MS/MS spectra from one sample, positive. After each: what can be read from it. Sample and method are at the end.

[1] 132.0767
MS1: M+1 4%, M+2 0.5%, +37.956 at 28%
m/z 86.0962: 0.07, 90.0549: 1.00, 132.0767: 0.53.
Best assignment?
Likely Creatine, CN(CC(=O)O)C(=N)N (C4H9N3O2, [M+H]+). Likely class: Carboxylic acids and derivatives. (p = 0.88). It comes off at 9.8 min. Energy setting: 40.
Possible structures for C4H9N3O2 [M+H]+ (probability): Creatine, CN(CC(=O)O)C(=N)N: 0.88; other: 0.12
Fragment ions: 90.0549 = C3H8NO2+ loss of CH2N2; 132.0767 = C4H10N3O2+ (precursor)

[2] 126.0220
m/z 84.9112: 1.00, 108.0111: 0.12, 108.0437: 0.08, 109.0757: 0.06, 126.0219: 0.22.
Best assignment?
Best ion formula, uncertain: C2H8NO3S+. The call may need more than this one scan. Much of the strong signal is not assigned to this ion. The spectrum may be mixed. It comes off at 10.2 min. Energy setting: 40.

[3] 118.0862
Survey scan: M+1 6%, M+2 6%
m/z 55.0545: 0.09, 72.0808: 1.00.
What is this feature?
Composition C5H12NO2+; not identified further. Likely class: Carboxylic acids and derivatives. (p = 1.00). It comes off at 10.8 min. Energy setting: 40.
Fragment ions: 55.0545 = C4H7+ loss of CH5NO2; 72.0808 = C4H10N+ loss of CH2O2

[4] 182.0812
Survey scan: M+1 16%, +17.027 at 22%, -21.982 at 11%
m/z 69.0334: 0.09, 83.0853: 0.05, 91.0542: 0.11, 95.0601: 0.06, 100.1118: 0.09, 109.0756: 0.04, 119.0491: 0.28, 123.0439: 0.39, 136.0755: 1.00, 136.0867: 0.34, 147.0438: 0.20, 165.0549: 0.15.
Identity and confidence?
[M+H]+ of C9H11NO3; probably Tyrosine, NC(Cc1ccc(O)cc1)C(=O)O or a near isomer. Likely class: Carboxylic acids and derivatives. (p = 0.75). It comes off at 11.7 min. Energy setting: 40.
Possible structures for C9H11NO3 [M+H]+ (probability): Tyrosine, NC(Cc1ccc(O)cc1)C(=O)O: 0.44; other: 0.56
Fragment ions: 69.0334 = C4H5O+; 83.0853 = C6H11+ loss of C3HNO3; 91.0542 = C7H7+ loss of C2H5NO3; 119.0491 = C8H7O+ loss of CH5NO2; 123.0439 = C7H7O2+ loss of C2H5NO; 136.0755 = C8H10NO+ loss of CH2O2; 147.0438 = C9H7O2+ loss of H2O + NH3; 165.0549 = C9H9O3+ loss of NH3

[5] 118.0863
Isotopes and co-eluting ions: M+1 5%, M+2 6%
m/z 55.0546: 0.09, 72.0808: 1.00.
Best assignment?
Composition C5H12NO2+; not identified further. Likely class: Carboxylic acids and derivatives. (p = 1.00). It comes off at 9.9 min. Energy setting: 40.
Fragment ions: 55.0546 = C4H7+ loss of CH5NO2; 72.0808 = C4H10N+ loss of CH2O2

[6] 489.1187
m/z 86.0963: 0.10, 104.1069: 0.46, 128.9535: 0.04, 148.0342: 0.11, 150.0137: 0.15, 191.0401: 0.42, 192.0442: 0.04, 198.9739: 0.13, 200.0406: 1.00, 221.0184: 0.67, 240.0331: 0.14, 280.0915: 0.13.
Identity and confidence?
Low-mass fragments fit 104.1069 C5H14NO+, 86.0963 C5H12N+. Formula: undetermined. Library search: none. It comes off at 10.5 min. Energy setting: 40.

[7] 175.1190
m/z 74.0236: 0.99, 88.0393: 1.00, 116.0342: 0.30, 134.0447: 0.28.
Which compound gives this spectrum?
Likely Arginine, NC(N)=NCCCC(N)C(=O)O (C6H14N4O2, [M+H]+). Likely class: Carboxylic acids and derivatives. (p = 0.73) The spectrum may be mixed. It comes off at 11.2 min. Energy setting: 40.
Possible structures for C6H14N4O2 [M+H]+ (probability): Arginine, NC(N)=NCCCC(N)C(=O)O: 0.73; other: 0.27
Fragment ions: 74.0236 = C2H4NO2+; 88.0393 = C3H6NO2+ loss of C3H9N3

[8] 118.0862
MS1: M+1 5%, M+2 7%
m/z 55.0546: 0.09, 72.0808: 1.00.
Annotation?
Composition C5H12NO2+; not identified further. Likely class: Carboxylic acids and derivatives. (p = 1.00). It comes off at 11.6 min. Energy setting: 40.
Fragment ions: 55.0546 = C4H7+ loss of CH5NO2; 72.0808 = C4H10N+ loss of CH2O2

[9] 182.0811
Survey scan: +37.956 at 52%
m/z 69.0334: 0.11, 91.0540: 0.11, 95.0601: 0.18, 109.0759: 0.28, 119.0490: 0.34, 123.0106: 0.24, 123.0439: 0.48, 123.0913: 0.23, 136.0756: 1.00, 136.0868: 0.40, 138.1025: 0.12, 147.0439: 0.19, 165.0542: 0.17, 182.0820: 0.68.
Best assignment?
[M+H]+ of C9H11NO3; best candidate, uncertain: Tyrosine, NC(Cc1ccc(O)cc1)C(=O)O. The call may need more than this one scan. (p = 0.65). It comes off at 11.2 min. Energy setting: 40.
Possible structures for C9H11NO3 [M+H]+ (probability): Tyrosine, NC(Cc1ccc(O)cc1)C(=O)O: 0.65; other: 0.35
Fragment ions: 69.0334 = C4H5O+; 91.0540 = C7H7+ loss of C2H5NO3; 119.0490 = C8H7O+ loss of CH5NO2; 123.0439 = C7H7O2+ loss of C2H5NO; 136.0756 = C8H10NO+ loss of CH2O2; 147.0439 = C9H7O2+ loss of H2O + NH3; 165.0542 = C9H9O3+ loss of NH3; 182.0820 = C9H12NO3+ (precursor)

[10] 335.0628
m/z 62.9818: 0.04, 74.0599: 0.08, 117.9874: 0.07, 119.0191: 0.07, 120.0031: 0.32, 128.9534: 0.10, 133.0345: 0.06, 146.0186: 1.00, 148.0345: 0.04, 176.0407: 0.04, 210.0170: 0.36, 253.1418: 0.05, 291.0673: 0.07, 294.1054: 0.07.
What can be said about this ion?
Low-mass fragments fit 74.0599 C3H8NO+. Ranked ion formulas (unconfirmed): C14H15N4O2S2+ 0.23. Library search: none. It comes off at 10.3 min. Energy setting: 40.

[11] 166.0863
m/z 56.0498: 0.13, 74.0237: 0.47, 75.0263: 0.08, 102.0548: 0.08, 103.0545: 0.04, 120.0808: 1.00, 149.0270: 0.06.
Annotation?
Composition C9H12NO2+; not identified further. A better scan would help confirm this. (p = 0.98) The spectrum may be mixed. It comes off at 10.2 min. Energy setting: 40.
Fragment ions: 56.0498 = C3H6N+; 74.0237 = C2H4NO2+ loss of C7H8; 102.0548 = C4H8NO2+ loss of C5H4; 103.0545 = C8H7+ loss of CH5NO2; 120.0808 = C8H10N+ loss of CH2O2

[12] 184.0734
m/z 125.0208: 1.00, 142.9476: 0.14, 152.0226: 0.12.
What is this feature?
Composition C7H15KNO2+; not identified further. This ion alone may not settle the call. Much of the strong signal is not assigned to this ion. The spectrum may be mixed. It comes off at 10.7 min. Energy setting: 40.

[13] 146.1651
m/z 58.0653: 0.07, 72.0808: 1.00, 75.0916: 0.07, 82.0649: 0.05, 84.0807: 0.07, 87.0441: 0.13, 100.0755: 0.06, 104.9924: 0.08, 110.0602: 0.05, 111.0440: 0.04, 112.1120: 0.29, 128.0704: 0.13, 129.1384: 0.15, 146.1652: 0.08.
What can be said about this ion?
[M+H]+ of C7H19N3; probably spermidine, NCCCCNCCCN or a near isomer. Likely class: Organonitrogen compounds. (p = 0.82) The spectrum may be mixed. It comes off at 11.5 min. Energy setting: 40.
Possible structures for C7H19N3 [M+H]+ (probability): spermidine, NCCCCNCCCN: 0.45; other: 0.55
Fragment ions: 58.0653 = C3H8N+ loss of C4H12N2; 72.0808 = C4H10N+ loss of C3H10N2; 75.0916 = C3H11N2+ loss of C4H9N; 129.1384 = C7H17N2+ loss of NH3; 146.1652 = C7H20N3+ (precursor)

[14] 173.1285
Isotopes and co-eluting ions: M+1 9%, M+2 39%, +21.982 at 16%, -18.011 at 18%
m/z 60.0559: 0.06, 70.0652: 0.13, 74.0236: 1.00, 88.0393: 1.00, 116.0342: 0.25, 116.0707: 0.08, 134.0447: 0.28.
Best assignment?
Best ion formula, uncertain: C8H17N2O2+. Likely class: Carboxylic acids and derivatives. (p = 0.82). It comes off at 11.4 min. Energy setting: 40.
Fragment ions: 70.0652 = C4H8N+; 74.0236 = C2H4NO2+ loss of C6H13N; 88.0393 = C3H6NO2+ loss of C5H11N; 116.0707 = C5H10NO2+ loss of C3H7N

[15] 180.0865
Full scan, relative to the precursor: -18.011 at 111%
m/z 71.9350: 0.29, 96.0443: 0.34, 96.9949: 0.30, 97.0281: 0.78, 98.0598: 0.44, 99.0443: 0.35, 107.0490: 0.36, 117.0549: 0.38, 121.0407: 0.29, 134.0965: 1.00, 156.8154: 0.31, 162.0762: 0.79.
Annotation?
Best ion formula, uncertain: C6H14NO5+. (p = 0.76). It comes off at 11.5 min. Energy setting: 40.
Possible structures for C6H13NO5 [M+H]+ (probability): Glucosamine, NC1C(O)OC(CO)C(O)C1O: 0.19; 2-amino-3,4,5,6-tetrahydroxyhexanal, NC(C=O)C(O)C(O)C(O)CO: 0.08; Scyllo-inosamine, NC1C(O)C(O)C(O)C(O)C1O: 0.04; other: 0.69
Fragment ions: 96.0443 = C5H6NO+ loss of CH8O4; 97.0281 = C5H5O2+ loss of CH9NO3; 98.0598 = C5H8NO+ loss of CH6O4; 99.0443 = C5H7O2+ loss of CH7NO3; 117.0549 = C5H9O3+ loss of CH5NO2; 162.0762 = C6H12NO4+ loss of H2O

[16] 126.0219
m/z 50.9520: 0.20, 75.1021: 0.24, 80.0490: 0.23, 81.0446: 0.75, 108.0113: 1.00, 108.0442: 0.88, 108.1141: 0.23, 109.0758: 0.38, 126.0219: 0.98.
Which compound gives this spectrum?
Best ion formula, uncertain: C2H8NO3S+. The call may need more than this one scan. The spectrum may be mixed. It comes off at 11.6 min. Energy setting: 40.

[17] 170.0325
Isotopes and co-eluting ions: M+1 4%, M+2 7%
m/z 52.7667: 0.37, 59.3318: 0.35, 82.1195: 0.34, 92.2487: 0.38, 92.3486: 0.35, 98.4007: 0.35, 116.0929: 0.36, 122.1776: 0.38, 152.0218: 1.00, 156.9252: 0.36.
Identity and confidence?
Composition C4H9KN3O2+; not identified further. This ion alone may not settle the call. Much of the strong signal is not assigned to this ion. It comes off at 9.8 min. Energy setting: 40.

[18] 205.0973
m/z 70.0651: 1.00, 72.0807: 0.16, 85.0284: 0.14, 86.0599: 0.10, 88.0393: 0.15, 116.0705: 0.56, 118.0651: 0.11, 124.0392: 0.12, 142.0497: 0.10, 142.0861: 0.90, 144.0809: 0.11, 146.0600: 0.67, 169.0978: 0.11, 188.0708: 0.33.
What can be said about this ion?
Likely Tryptophan, NC(Cc1c[nH]c2ccccc12)C(=O)O (C11H12N2O2, [M+H]+). (p = 0.78) The spectrum may be mixed. It comes off at 11.3 min. Energy setting: 40.
Possible structures for C11H12N2O2 [M+H]+ (probability): Tryptophan, NC(Cc1c[nH]c2ccccc12)C(=O)O: 0.78; other: 0.22
Fragment ions: 70.0651 = C4H8N+; 85.0284 = C4H5O2+; 86.0599 = C4H8NO+; 88.0393 = C3H6NO2+; 116.0705 = C5H10NO2+ loss of C6H3N; 118.0651 = C8H8N+ loss of C3H5NO2; 124.0392 = C6H6NO2+ loss of C5H7N; 144.0809 = C10H10N+ loss of CH3NO2; 146.0600 = C9H8NO+ loss of C2H5NO; 188.0708 = C11H10NO2+ loss of NH3

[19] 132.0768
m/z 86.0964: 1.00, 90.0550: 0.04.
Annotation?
Composition C4H10N3O2+; not identified further. Much of the strong signal is not assigned to this ion. The spectrum may be mixed. It comes off at 11.4 min. Energy setting: 40.

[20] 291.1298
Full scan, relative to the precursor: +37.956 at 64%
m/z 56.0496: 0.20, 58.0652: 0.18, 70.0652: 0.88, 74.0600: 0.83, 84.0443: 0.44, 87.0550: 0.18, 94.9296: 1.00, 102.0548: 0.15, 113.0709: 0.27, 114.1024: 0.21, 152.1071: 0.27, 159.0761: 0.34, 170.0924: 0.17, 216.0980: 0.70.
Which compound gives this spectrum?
Best ion formula, uncertain: C10H19N4O6+. (p = 0.57). It comes off at 10.2 min. Energy setting: 40.
Fragment ions: 56.0496 = C3H6N+; 58.0652 = C3H8N+; 70.0652 = C4H8N+; 74.0600 = C3H8NO+; 84.0443 = C4H6NO+; 87.0550 = C3H7N2O+; 102.0548 = C4H8NO2+; 113.0709 = C5H9N2O+; 114.1024 = C5H12N3+; 152.1071 = C9H14NO+; 159.0761 = C6H11N2O3+; 170.0924 = C7H12N3O2+; 216.0980 = C8H14N3O4+ loss of C2H5NO2

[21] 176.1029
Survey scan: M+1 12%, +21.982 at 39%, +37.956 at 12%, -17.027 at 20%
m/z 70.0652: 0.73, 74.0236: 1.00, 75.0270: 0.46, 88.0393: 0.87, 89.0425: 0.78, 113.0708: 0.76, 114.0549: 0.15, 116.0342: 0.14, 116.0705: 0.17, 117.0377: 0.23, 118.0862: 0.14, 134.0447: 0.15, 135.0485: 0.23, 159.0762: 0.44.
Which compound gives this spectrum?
[M+H]+ of C6H13N3O3; probably Citrulline, NC(=O)NCCCC(N)C(=O)O or a near isomer. (p = 0.72). It comes off at 11.1 min. Energy setting: 40.
Possible structures for C6H13N3O3 [M+H]+ (probability): Citrulline, NC(=O)NCCCC(N)C(=O)O: 0.46; other: 0.54
Fragment ions: 70.0652 = C4H8N+; 74.0236 = C2H4NO2+; 88.0393 = C3H6NO2+ loss of C3H8N2O; 113.0708 = C5H9N2O+ loss of CH5NO2; 114.0549 = C5H8NO2+ loss of CH6N2O; 116.0342 = C4H6NO3+ loss of C2H8N2; 116.0705 = C5H10NO2+ loss of CH4N2O; 118.0862 = C5H12NO2+ loss of CH2N2O; 159.0762 = C6H11N2O3+ loss of NH3

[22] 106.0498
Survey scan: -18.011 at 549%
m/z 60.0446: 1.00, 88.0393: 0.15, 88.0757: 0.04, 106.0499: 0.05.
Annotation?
[M+H]+ of C3H7NO3; a weak lead is SERINE, NC(CO)C(=O)O or something close to it. Likely class: Carboxylic acids and derivatives. (p = 0.67). It comes off at 11.2 min. Energy setting: 40.
Possible structures for C3H7NO3 [M+H]+ (probability): SERINE, NC(CO)C(=O)O: 0.42; other: 0.58
Fragment ions: 60.0446 = C2H6NO+ loss of CH2O2; 88.0393 = C3H6NO2+ loss of H2O; 106.0499 = C3H8NO3+ (precursor)

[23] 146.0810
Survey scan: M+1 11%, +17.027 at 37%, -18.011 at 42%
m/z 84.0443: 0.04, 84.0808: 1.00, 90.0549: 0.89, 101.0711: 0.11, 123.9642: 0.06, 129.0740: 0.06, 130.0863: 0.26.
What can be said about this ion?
Best ion formula, uncertain: C6H12NO3+. The call may need more than this one scan. (p = 0.84). It comes off at 9.9 min. Energy setting: 40.
Fragment ions: 84.0443 = C4H6NO+ loss of C2H6O2; 84.0808 = C5H10N+ loss of CH2O3; 90.0549 = C3H8NO2+ loss of C3H4O

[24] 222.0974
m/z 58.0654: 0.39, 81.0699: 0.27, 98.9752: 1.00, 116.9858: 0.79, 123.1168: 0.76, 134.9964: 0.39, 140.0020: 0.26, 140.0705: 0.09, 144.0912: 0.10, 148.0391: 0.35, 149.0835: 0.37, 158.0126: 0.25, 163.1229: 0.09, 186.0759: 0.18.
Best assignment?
Low-mass fragments fit 58.0654 C3H8N+. Formula: undetermined. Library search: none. The spectrum may be mixed. It comes off at 11.2 min. Energy setting: 40.

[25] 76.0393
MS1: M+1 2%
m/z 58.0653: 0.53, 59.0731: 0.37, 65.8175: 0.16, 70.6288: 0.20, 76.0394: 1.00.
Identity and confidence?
Composition C2H6NO2+; not identified further. Much of the strong signal is not assigned to this ion. It comes off at 11.5 min. Energy setting: 40.

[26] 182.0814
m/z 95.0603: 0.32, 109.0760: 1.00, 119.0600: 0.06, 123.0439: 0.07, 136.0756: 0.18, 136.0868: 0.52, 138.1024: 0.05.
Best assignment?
Composition C9H12NO3+; not identified further. Much of the strong signal is not assigned to this ion. The spectrum may be mixed. It comes off at 10.3 min. Energy setting: 40.

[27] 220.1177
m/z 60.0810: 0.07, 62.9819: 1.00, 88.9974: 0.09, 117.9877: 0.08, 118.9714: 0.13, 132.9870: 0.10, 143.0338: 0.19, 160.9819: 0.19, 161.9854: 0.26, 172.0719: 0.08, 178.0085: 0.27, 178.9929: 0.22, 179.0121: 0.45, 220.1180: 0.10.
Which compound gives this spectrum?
Low-mass fragments fit 60.0810 C3H10N+. Formula: undetermined. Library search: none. The spectrum may be mixed. It comes off at 11.1 min. Energy setting: 40.

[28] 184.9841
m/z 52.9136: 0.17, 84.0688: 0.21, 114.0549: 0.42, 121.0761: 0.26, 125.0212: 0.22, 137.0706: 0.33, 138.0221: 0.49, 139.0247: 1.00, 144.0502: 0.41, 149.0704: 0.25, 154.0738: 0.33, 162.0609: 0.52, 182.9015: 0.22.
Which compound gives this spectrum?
Formula: undetermined. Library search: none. It comes off at 9.8 min. Energy setting: 40.

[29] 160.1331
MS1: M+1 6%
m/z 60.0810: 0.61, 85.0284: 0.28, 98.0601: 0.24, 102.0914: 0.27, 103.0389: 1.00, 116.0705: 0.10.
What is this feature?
Composition C8H18NO2+; not identified further. (p = 1.00). It comes off at 11.3 min. Energy setting: 40.
Fragment ions: 60.0810 = C3H10N+; 85.0284 = C4H5O2+ loss of C4H13N; 98.0601 = C5H8NO+ loss of C3H10O; 102.0914 = C5H12NO+ loss of C3H6O; 116.0705 = C5H10NO2+ loss of C3H8

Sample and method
Species named by the depositors: Homo sapiens
Acquired on: Thermo Q Exactive Plus Orbitrap
Preparation in this study: CD163 magnetic bead isolation of myeloid cells, dried, reconstituted in 50% acetonitrile; HILIC XBridge Amide column, Q Exactive Plus, positive/negative polarity switching, m/z 70-850.
This injection: chromatography: HILIC; Water''s Xbridge amide (100 x 3mm, 3.5 um); material: Brain
Title: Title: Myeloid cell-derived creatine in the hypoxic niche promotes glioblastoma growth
